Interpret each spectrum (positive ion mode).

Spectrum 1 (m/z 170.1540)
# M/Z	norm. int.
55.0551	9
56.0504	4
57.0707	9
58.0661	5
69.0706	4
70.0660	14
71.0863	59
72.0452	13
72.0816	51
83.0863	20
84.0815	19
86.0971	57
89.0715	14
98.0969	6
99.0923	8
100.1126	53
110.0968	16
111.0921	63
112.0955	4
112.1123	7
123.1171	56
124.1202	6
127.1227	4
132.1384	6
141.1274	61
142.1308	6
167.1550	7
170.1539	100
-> Ion C10H20NO+, likely [M+H]+ of C10H19NO; structure open. Estimated probability 0.84. Retention time: 6.2 min. Energy setting: 30.
Peak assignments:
- 55.0551 = C4H7+
- 56.0504 = C3H6N+
- 57.0707 = C4H9+
- 58.0661 = C3H8N+
- 69.0706 = C5H9+
- 70.0660 = C4H8N+
- 71.0863 = C5H11+ (C5H9NO lost)
- 72.0452 = C3H6NO+ (C7H14 lost)
- 72.0816 = C4H10N+ (C6H10O lost)
- 83.0863 = C6H11+ (C4H9NO lost)
- 84.0815 = C5H10N+ (C5H10O lost)
- 86.0971 = C5H12N+ (C5H8O lost)
- 98.0969 = C6H12N+ (C4H8O lost)
- 100.1126 = C6H14N+ (C4H6O lost)
- 110.0968 = C7H12N+ (C3H8O lost)
- 112.1123 = C7H14N+ (C3H6O lost)
- 123.1171 = C9H15+ (CH5NO lost)
- 132.1384 = C7H18NO+ (C3H2 lost)
- 141.1274 = C9H17O+ (CH3N lost)
- 170.1539 = C10H20NO+ precursor

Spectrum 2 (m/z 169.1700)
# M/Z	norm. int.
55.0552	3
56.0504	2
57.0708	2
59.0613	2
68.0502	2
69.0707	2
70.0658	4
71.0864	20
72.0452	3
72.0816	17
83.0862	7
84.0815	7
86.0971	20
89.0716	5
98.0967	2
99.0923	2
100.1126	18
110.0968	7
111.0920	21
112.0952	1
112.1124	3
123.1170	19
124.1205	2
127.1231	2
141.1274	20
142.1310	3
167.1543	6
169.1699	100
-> Ion formula probably C10H21N2+. Estimated probability 0.56. Retention time: 6.3 min. Energy setting: 30.
Peak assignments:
- 55.0552 = C4H7+
- 56.0504 = C3H6N+
- 57.0708 = C4H9+
- 59.0613 = C2H7N2+
- 68.0502 = C4H6N+
- 69.0707 = C5H9+
- 70.0658 = C4H8N+ (C6H13N lost)
- 71.0864 = C5H11+ (C5H10N2 lost)
- 72.0816 = C4H10N+ (C6H11N lost)
- 83.0862 = C6H11+ (C4H10N2 lost)
- 84.0815 = C5H10N+ (C5H11N lost)
- 86.0971 = C5H12N+ (C5H9N lost)
- 98.0967 = C6H12N+ (C4H9N lost)
- 99.0923 = C5H11N2+ (C5H10 lost)
- 100.1126 = C6H14N+ (C4H7N lost)
- 110.0968 = C7H12N+ (C3H9N lost)
- 111.0920 = C6H11N2+ (C4H10 lost)
- 112.1124 = C7H14N+ (C3H7N lost)
- 123.1170 = C9H15+ (CH6N2 lost)
- 127.1231 = C7H15N2+ (C3H6 lost)
- 169.1699 = C10H21N2+ precursor

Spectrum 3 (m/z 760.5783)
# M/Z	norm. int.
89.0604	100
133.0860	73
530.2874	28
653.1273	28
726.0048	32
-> Tentatively CCCCCCCCCCCCCCOCCOCCOCCOCCOCCOCCOCCOCCOCCOCCOCCOCCO or a related isomer (C38H78O13, [M+NH4]+). Estimated probability 0.51. Retention time: 6.3 min. Energy setting: 30.
Peak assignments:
- 89.0604 = C4H9O2+
- 133.0860 = C6H13O3+
Ranked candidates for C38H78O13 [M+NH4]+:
- 0.28 CCCCCCCCCCCCCCOCCOCCOCCOCCOCCOCCOCCOCCOCCOCCOCCOCCO
- 0.05 CCCCCCCCOCCOCCOCCOCCOCCOCCOCCOCCOCCOCCOCCOCCOCCCCCC
- 0.05 CCCCCCCOCCOCCOCCOCCOCCOCCOCCOCCOCCOCCOCCOCCOCCCCCCC
- 0.03 CCCCCCCCCCOCCOCCOCCOCCOCCOCCOCCOCCOCCOCCOCCOCCOCCCC
- 0.59 something else

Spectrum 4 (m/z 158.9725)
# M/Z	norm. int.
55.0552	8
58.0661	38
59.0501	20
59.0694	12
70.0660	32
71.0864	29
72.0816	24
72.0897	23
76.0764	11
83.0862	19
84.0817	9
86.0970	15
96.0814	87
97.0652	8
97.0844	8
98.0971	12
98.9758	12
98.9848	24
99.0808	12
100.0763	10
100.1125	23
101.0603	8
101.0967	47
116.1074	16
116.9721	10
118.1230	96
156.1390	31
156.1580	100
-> No formula scored well. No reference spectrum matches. The spectrum may be mixed. Retention time: 6.2 min. Energy setting: 30.

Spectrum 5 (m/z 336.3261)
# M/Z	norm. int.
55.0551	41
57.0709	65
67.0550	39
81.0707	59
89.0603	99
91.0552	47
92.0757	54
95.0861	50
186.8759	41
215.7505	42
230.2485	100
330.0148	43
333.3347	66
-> Ion formula probably C22H42NO+. This spectrum alone may not be enough to confirm it. Estimated probability 0.84. Retention time: 6.4 min. Energy setting: 30.
Peak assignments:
- 55.0551 = C4H7+
- 57.0709 = C4H9+
- 67.0550 = C5H7+
- 81.0707 = C6H9+
- 91.0552 = C7H7+
- 95.0861 = C7H11+
- 230.2485 = C14H32NO+

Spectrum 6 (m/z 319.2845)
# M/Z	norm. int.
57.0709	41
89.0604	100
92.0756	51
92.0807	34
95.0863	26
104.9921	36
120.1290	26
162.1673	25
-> Ion formula probably C18H39O4+. Much of the strong signal is not assigned to this ion. Retention time: 6.4 min. Energy setting: 30.

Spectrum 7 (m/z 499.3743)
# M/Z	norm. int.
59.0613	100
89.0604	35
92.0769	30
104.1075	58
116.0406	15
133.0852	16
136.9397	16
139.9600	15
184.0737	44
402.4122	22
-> Small ions: 104.1075 C5H14NO+, 89.0604 C4H9O2+, 59.0613 C2H7N2+. Often a marker: 104.1075 (choline), 89.0604 (polyethylene glycol unit); isomers are possible. No formula scored well. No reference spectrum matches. Retention time: 6.2 min. Energy setting: 30.

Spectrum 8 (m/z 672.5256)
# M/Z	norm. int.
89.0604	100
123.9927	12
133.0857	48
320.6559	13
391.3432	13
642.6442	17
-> Ion C34H74NO11+, likely [M+NH4]+ of C34H70O11; structure open. Estimated probability 0.74. Retention time: 6.4 min. Energy setting: 30.
Peak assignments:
- 89.0604 = C4H9O2+
- 133.0857 = C6H13O3+
- 391.3432 = C22H47O5+
Ranked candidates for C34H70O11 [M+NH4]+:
- 0.27 CCCCCCCCCCCCCCOCCOCCOCCOCCOCCOCCOCCOCCOCCOCCO
- 0.05 CCCCCCCOCCOCCOCCOCCOCCOCCOCCOCCOCCOCCOCCCCCCC
- 0.05 CCCCCCCCOCCOCCOCCOCCOCCOCCOCCOCCOCCOCCOCCCCCC
- 0.63 something else

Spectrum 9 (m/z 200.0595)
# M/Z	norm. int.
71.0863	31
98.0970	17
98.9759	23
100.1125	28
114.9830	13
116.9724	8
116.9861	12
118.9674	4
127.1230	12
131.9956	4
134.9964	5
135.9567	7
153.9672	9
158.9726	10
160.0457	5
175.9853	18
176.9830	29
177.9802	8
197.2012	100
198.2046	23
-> Small ions: 71.0863 C5H11+. No formula scored well. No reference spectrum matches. The spectrum may be mixed. Retention time: 6.2 min. Energy setting: 30.

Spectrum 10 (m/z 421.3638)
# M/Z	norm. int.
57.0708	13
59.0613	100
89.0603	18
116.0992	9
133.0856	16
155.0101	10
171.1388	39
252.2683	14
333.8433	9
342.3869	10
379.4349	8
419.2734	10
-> Tentative formulas, best first: C22H49N2O5+ 0.59. Under C22H49N2O5+: main product ions: 171.1388 C10H19O2+, 59.0613 C2H7N2+, 57.0708 C4H9+. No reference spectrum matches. Retention time: 6.2 min. Energy setting: 30.

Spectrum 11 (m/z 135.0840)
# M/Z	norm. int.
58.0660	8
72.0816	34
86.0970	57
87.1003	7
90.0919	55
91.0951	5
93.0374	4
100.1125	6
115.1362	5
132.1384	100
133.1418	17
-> Small ions: 72.0816 C4H10N+, 58.0660 C3H8N+. No formula scored well. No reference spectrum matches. Retention time: 6.4 min. Energy setting: 30.

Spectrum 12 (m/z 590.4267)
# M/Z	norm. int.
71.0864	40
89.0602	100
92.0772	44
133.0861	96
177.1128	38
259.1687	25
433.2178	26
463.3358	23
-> Tentatively CCCCCCCCCc1ccc(OCCOCCOCCOCCOCCOCCOCCOCCO)cc1 or a related isomer (C31H56O9, [M+NH4]+). Estimated probability 0.50. Retention time: 6.3 min. Energy setting: 30.
Peak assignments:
- 71.0864 = C5H11+
Ranked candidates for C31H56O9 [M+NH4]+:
- 0.43 CCCCCCCCCc1ccc(OCCOCCOCCOCCOCCOCCOCCOCCO)cc1
- 0.57 something else

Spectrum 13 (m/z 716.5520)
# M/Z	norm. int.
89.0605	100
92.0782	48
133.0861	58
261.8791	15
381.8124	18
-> Ion C36H78NO12+, likely [M+NH4]+ of C36H74O12; structure open. Estimated probability 0.71. Retention time: 6.4 min. Energy setting: 30.
Peak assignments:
- 89.0605 = C4H9O2+
- 133.0861 = C6H13O3+

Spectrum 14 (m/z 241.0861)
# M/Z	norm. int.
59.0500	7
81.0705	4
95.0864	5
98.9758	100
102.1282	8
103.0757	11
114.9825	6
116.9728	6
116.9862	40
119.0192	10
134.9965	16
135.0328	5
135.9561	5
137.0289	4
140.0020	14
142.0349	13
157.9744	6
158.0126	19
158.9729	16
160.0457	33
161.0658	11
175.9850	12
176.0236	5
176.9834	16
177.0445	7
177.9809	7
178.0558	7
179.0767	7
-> Small ions: 103.0757 C5H11O2+, 102.1282 C6H16N+, 95.0864 C7H11+, 59.0500 C3H7O+. No formula scored well. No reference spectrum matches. The spectrum may be mixed. Retention time: 6.2 min. Energy setting: 30.

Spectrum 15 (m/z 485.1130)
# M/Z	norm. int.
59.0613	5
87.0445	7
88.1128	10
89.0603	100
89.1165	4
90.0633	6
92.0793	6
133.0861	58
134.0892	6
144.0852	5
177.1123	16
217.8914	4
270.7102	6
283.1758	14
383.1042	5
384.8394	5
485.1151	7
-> Small ions: 89.0603 C4H9O2+, 88.1128 C5H14N+, 87.0445 C4H7O2+, 59.0613 C2H7N2+. Often a marker: 89.0603 (polyethylene glycol unit); isomers are possible. No formula scored well. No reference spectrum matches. The spectrum may be mixed. Retention time: 6.4 min. Energy setting: 30.

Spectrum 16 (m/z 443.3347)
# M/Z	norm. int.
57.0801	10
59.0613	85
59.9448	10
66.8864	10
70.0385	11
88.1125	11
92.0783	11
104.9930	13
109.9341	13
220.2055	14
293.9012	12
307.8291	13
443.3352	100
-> Ion formula C23H48NaO6+; adduct and structure open. Another ion of the same compound would help confirm this. Much of the strong signal is not assigned to this ion. Retention time: 6.4 min. Energy setting: 30.

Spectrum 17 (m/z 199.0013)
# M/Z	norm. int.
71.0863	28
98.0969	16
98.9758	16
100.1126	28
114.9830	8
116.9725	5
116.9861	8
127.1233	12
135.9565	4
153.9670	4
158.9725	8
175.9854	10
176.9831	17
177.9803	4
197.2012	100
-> No formula scored well. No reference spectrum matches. The spectrum may be mixed. Retention time: 6.3 min. Energy setting: 30.

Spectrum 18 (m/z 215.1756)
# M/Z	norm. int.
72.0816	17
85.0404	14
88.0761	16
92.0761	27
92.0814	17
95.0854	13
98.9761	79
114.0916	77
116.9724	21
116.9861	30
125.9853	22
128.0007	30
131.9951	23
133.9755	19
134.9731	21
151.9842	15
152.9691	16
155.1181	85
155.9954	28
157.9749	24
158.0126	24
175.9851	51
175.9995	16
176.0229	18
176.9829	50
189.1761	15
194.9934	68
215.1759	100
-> Ion formula probably C11H23N2O2+. This spectrum alone may not be enough to confirm it. Much of the strong signal is not assigned to this ion. Retention time: 6.4 min. Energy setting: 30.

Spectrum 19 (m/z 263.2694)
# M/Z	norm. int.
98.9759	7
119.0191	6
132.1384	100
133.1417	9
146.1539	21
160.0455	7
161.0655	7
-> Ion C14H35N2O2+, likely [2M+H]+ of C7H17NO; structure open. Another ion of the same compound would help confirm this. Estimated probability 0.71. Retention time: 6.3 min. Energy setting: 30.
Peak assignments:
- 132.1384 = C7H18NO+
- 146.1539 = C8H20NO+

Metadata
Organism or sample type: Homo sapiens
Acquired on: Thermo Q Exactive Orbitrap
Strain: THP1
Material: cultured cells
Genotype: IFITM3 overexpression
This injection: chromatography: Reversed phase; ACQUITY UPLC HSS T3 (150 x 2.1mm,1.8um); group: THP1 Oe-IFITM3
Title: IFN-inducible phospholipid levels govern endosomal antiviral immunity
